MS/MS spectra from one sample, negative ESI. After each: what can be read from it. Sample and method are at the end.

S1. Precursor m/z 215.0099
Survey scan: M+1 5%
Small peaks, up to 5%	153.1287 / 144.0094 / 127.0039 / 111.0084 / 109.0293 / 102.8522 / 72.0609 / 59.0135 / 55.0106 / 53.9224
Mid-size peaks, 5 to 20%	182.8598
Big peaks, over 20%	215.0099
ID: Best ion formula, uncertain: C10H3N2O4-. Retention time: 553 s. Energy setting: 30.

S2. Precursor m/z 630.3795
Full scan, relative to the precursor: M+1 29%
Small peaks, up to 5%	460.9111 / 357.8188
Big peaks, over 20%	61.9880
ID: Candidate ion formulas, none certain: C39H52NO6-, score 0.36; C32H57NO9P-, score 0.09. Retention time: 554 s. Energy setting: 30.

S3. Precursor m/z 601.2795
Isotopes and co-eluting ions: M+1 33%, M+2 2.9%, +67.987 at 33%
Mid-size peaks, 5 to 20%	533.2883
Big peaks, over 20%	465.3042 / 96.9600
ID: Candidate ion formulas, none certain: C28H45N2O10S-, score 0.58. The first would be C28H46N2O10S as [M-H]-. Assuming C28H45N2O10S-: assigned ions: 533.2883 C28H41N2O8-, 465.3042 C27H45O4S-, 96.9600 HO4S-. Retention time: 554 s. Energy setting: 30.

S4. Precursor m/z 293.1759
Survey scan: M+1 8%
Small peaks, up to 5%	192.1161
Mid-size peaks, 5 to 20%	293.1767 [C17H25O4- precursor] / 249.1857 [C16H25O2- (loss of CO2)]
Big peaks, over 20%	236.1055 [C13H16O4-•] / 221.1549 [C14H21O2- (loss of C3H4O2)] / 220.1468 [C14H20O2-•] / 193.1599 [C13H21O-]
ID: Likely CC(C)(C)C1=CC(O)(CCC(=O)O)C=C(C(C)(C)C)C1=O or a close isomer (C17H26O4, [M-H]-). Retention time: 556 s. Energy setting: 30.
Candidates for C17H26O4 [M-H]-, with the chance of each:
- CC(C)(C)C1=CC(O)(CCC(=O)O)C=C(C(C)(C)C)C1=O 0.44
- none of these 0.56

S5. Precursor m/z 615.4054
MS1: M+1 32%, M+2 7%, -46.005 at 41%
Small peaks, up to 5%	445.0548 / 419.2188 / 308.1584 / 255.7985 / 163.0379 / 100.0980
Mid-size peaks, 5 to 20%	309.2804 [C20H37O2-] / 130.0332 [C5H8NOS-]
Big peaks, over 20%	277.1225 / 217.1194 [C9H17N2O4-] / 146.0823 [C6H12NO3-]
ID: Best ion formula, uncertain: C32H59N2O7S-. Retention time: 649 s. Energy setting: 30.

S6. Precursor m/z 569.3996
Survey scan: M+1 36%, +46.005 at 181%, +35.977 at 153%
Mid-size peaks, 5 to 20%	456.7121 / 262.1523 / 130.0324 [C5H8NOS-] / 90.8842 / 70.0296 [C3H4NO-] / 61.9878 / 55.0030
Big peaks, over 20%	309.2805 [C20H37O2-] / 277.1227 / 217.1201 [C9H17N2O4-] / 146.0824 [C6H12NO3-]
ID: Best ion formula, uncertain: C31H57N2O5S-. Another ion of the same compound would help confirm this. Retention time: 652 s. Energy setting: 30.

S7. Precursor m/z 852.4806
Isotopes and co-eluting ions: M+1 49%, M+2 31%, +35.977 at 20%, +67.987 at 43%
Mid-size peaks, 5 to 20%	852.4756 [C46H72NNaO10P- precursor] / 615.9004 / 566.2477 / 233.7424 / 78.9588 [O3P-] / 77.0246 [C2H5O3-] / 64.9773
Big peaks, over 20%	303.2328 [C20H31O2-] / 152.9954
ID: Likely the lipid PS 40:8 (C46H74NO10P, [M+Na-2H]-). Another ion of the same compound would help confirm this. Retention time: 749 s. Energy setting: 30.

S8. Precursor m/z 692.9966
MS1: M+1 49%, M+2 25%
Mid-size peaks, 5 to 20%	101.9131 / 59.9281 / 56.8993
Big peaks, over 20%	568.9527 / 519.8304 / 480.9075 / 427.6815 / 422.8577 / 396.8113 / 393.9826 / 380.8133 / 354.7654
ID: Likely inorganic or metal-containing ion. Retention time: 750 s. Energy setting: 30.

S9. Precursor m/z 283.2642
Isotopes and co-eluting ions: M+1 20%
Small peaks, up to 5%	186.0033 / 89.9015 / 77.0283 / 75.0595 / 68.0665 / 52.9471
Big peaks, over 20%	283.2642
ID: Best ion formula, uncertain: C18H35O2-. May be an in-source fragment. Retention time: 760 s. Energy setting: 30.

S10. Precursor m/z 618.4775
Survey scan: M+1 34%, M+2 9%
Small peaks, up to 5%	571.2294 / 509.0959 / 339.9894 / 308.9552 / 108.0090 / 65.0410 / 53.9575
Mid-size peaks, 5 to 20%	392.2481 [C19H38NO5S-]
Big peaks, over 20%	618.4776 [C34H68NO6S- precursor] / 350.2371 [C17H36NO4S-]
ID: [M-H]- of C34H69NO6S; a weak lead is Sulfobacin A, CC(C)CCCCCCCCCCCC(O)CC(=O)NC(CS(=O)(=O)O)C(O)CCCCCCCCCCCC(C)C or something close to it. Class: Fatty Acyls. Retention time: 761 s. Energy setting: 30.
Candidates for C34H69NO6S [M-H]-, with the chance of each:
- Sulfobacin A, CC(C)CCCCCCCCCCCC(O)CC(=O)NC(CS(=O)(=O)O)C(O)CCCCCCCCCCCC(C)C 0.59
- none of these 0.41

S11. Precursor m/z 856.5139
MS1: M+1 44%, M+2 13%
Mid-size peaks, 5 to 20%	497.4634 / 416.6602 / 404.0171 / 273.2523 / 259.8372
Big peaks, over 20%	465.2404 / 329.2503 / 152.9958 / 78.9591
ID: Best ion formula, uncertain: C48H75NO10P-. Retention time: 762 s. Energy setting: 30.

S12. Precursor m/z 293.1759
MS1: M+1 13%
Small peaks, up to 5%	192.1152
Mid-size peaks, 5 to 20%	293.1785 [C17H25O4- precursor] / 249.1868 [C16H25O2- (loss of CO2)]
Big peaks, over 20%	236.1052 [C13H16O4-•] / 221.1548 [C14H21O2- (loss of C3H4O2)] / 220.1473 [C14H20O2-•] / 193.1603 [C13H21O-]
ID: Likely CC(C)(C)C1=CC(O)(CCC(=O)O)C=C(C(C)(C)C)C1=O or a close isomer (C17H26O4, [M-H]-). Retention time: 766 s. Energy setting: 30.
Candidates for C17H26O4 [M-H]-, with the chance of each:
- CC(C)(C)C1=CC(O)(CCC(=O)O)C=C(C(C)(C)C)C1=O 0.44
- none of these 0.56

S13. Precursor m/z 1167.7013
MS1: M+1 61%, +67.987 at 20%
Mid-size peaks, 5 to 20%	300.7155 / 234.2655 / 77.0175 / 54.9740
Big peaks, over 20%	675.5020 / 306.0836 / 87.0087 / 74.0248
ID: Unknown. Retention time: 786 s. Energy setting: 30.

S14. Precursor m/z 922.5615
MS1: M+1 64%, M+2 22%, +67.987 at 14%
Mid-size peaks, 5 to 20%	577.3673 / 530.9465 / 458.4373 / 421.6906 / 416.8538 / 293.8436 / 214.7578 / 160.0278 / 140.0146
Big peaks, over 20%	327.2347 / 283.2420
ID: Best ion formula, uncertain: C53H81NO10P-. Retention time: 787 s. Energy setting: 30.

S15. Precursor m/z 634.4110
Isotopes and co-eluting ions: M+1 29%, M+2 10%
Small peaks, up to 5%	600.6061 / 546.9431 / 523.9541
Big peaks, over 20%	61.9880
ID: Candidate ion formulas, none certain: C39H56NO6-, score 0.56. Retention time: 793 s. Energy setting: 30.

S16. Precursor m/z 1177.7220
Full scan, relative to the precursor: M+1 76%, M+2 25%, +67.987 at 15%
Big peaks, over 20%	1023.3409 / 885.2596 / 678.3969 [C37H58O11-•] / 606.3967 / 539.5447 / 478.2035 [C31H28NO4-] / 452.3814 / 294.3649 / 290.0882 [C11H16NO8-] / 87.0085 [C3H3O3-]
ID: [M-H]- of C59H106N2O21; a weak lead is GM3 d18:1/18:1, CCCCCCC=CCCCCCCCCCC(=O)NC(COC1OC(CO)C(OC2OC(CO)C(O)C(OC3(C(=O)O)CC(O)C(NC(C)=O)C(C(O)C(O)CO)O3)C2O)C(O)C1O)C(O)C=CCCCCCCCCCCCCC or something close to it. Retention time: 810 s. Energy setting: 30.
Candidates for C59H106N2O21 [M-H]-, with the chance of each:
- GM3 d18:1/18:1, CCCCCCC=CCCCCCCCCCC(=O)NC(COC1OC(CO)C(OC2OC(CO)C(O)C(OC3(C(=O)O)CC(O)C(NC(C)=O)C(C(O)C(O)CO)O3)C2O)C(O)C1O)C(O)C=CCCCCCCCCCCCCC 0.33
- GM3 d20:0/16:2, CCCC=CCC=CCCCCCCCC(=O)NC(COC1OC(CO)C(OC2OC(CO)C(O)C(OC3(C(=O)O)CC(O)C(NC(C)=O)C(C(O)C(O)CO)O3)C2O)C(O)C1O)C(O)CCCCCCCCCCCCCCCCC 0.06
- GM3 d20:1/16:1, CCCCCCC=CCCCCCCCC(=O)NC(COC1OC(CO)C(OC2OC(CO)C(O)C(OC3(C(=O)O)CC(O)C(NC(C)=O)C(C(O)C(O)CO)O3)C2O)C(O)C1O)C(O)C=CCCCCCCCCCCCCCCC 0.06
- GM3 d18:0/18:2, CCCCCC=CCC=CCCCCCCCC(=O)NC(COC1OC(CO)C(OC2OC(CO)C(O)C(OC3(C(=O)O)CC(O)C(NC(C)=O)C(C(O)C(O)CO)O3)C2O)C(O)C1O)C(O)CCCCCCCCCCCCCCC 0.06
- none of these 0.49

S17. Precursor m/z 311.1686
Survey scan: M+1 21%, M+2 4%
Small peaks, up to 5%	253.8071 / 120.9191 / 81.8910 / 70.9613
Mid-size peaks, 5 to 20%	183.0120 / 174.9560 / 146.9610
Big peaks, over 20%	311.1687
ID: Best ion formula, uncertain: C17H27O3S-. This scan alone may not settle the call. Retention time: 813 s. Energy setting: 30.

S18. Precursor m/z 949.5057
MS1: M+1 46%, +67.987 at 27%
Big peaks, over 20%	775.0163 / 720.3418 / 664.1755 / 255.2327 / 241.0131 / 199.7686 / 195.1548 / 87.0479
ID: Best ion formula, uncertain: C48H79NaO15P-. Another ion of the same compound would help confirm this. Retention time: 822 s. Energy setting: 30.

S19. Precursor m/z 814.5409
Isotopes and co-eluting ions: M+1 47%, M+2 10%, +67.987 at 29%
Mid-size peaks, 5 to 20%	94.1218
Big peaks, over 20%	734.5364 / 686.5295 [C42H73NO4P-] / 470.1385 / 384.9681 / 375.9037 / 327.2320 [C22H31O2-] / 279.2326 [C18H31O2-] / 112.9859 / 95.9980
ID: Likely formula C47H78NO8P ([M-H]-, ion C47H77NO8P-). Class: Glycerophospholipids. This scan alone may not settle the call. Retention time: 855 s. Energy setting: 30.
Candidates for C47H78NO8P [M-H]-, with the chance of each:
- CCC=CCC=CCC=CCC=CCC=CCC=CCCC(=O)OC(COC(=O)CCCCCCCC=CCC=CCCCCC)COP(=O)(O)OCCN(C)C 0.30
- CCC=CCC=CCC=CCC=CCC=CCC=CCCC(=O)OCC(COP(=O)(O)OCCN(C)C)OC(=O)CCCCCCCC=CCC=CCCCCC 0.26
- CCC=CCC=CCC=CCC=CCC=CCCCC(=O)OCC(COP(=O)(O)OCCN(C)C)OC(=O)CCCCCCC=CCC=CCC=CCCCCC 0.04
- none of these 0.40

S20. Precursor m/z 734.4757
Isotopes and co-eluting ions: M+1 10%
Big peaks, over 20%	665.2265 / 552.3668 [C27H55NO8P-] / 500.8956 / 372.2892 / 327.2324 [C22H31O2-] / 308.0926 [C18H14NO4-] / 227.2016 [C14H27O2-] / 178.8518
ID: Likely the lipid PE 36:6 (C41H70NO8P, [M-H]-). Retention time: 857 s. Energy setting: 30.

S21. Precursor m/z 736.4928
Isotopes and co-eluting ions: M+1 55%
Small peaks, up to 5%	364.0618
Mid-size peaks, 5 to 20%	736.4853 [C41H71NO8P- precursor] / 251.2174 / 115.9650
Big peaks, over 20%	279.2330 [C18H31O2-] / 277.2175 [C18H29O2-]
ID: Likely formula C41H72NO8P ([M-H]-, ion C41H71NO8P-). Retention time: 865 s. Energy setting: 30.

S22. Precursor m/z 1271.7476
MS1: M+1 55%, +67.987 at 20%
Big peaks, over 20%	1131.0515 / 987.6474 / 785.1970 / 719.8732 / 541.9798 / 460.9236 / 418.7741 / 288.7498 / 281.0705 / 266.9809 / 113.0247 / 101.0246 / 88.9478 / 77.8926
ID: Best ion formula, uncertain: C61H111N2O25-. Much of the strong signal is not assigned to this ion. Retention time: 870 s. Energy setting: 30.

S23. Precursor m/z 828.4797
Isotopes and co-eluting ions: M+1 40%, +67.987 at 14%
Big peaks, over 20%	327.2317 / 306.2153 / 253.2175 [C16H29O2-] / 223.2299 / 138.0061
ID: Likely the lipid PE 38:7 (C43H72NO8P, [M-H+HCOONa]-). Another ion of the same compound would help confirm this. Retention time: 872 s. Energy setting: 30.

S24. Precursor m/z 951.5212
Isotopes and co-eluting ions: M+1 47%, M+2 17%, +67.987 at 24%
Small peaks, up to 5%	281.2794 / 96.9697 [H2O4P-]
Mid-size peaks, 5 to 20%	579.2934 / 417.2421 / 297.0383 / 223.0018
Big peaks, over 20%	883.5334 / 303.2336 [C20H31O2-] / 281.2484 [C18H33O2-] / 241.0119 / 152.9957 / 78.9589 [O3P-]
ID: Likely the lipid PI 38:5 (C47H81O13P, [M-H+HCOONa]-). Another ion of the same compound would help confirm this. Retention time: 873 s. Energy setting: 30.

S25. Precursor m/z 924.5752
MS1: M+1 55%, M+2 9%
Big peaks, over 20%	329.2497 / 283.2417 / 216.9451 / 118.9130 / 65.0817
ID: Best ion formula, uncertain: C53H83NO10P-. Much of the strong signal is not assigned to this ion. Retention time: 876 s. Energy setting: 30.

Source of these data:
Instrument: Thermo Q Exactive Orbitrap
Study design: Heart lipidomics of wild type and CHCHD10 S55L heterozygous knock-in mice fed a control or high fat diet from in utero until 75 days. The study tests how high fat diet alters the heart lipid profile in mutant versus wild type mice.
Run type: pooled QC
Method: negative mode
Sample metadata: material: Heart; treatment: High Fat Diet; genotype: CHCHD10 S55L Het
Title: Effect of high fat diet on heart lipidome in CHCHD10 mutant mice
